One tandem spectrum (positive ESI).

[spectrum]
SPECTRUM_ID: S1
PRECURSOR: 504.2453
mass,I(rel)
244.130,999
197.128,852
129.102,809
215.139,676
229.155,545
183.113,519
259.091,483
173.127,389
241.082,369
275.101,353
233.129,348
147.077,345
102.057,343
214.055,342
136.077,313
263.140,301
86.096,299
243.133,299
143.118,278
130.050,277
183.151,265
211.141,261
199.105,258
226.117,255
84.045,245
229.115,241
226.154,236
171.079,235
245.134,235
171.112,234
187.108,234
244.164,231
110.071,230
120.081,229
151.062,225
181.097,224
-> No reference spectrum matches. No formula scored well. Low-mass fragments fit 102.057 C4H8NO2+, 86.096 C5H12N+, 84.045 C4H6NO+. Often a marker: 86.096 (leucine or isoleucine immonium), 84.045 (glutamate or glutamine fragment); isomers are possible. RT = 2.7 min

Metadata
Source given for the study: environmental samples
Mass spectrometer: maXis
Preparation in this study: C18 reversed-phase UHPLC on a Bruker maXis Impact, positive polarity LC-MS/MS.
Material: bacterial isolate
Setting: cave
Study: Cave Bacteria Metabolic Profiling
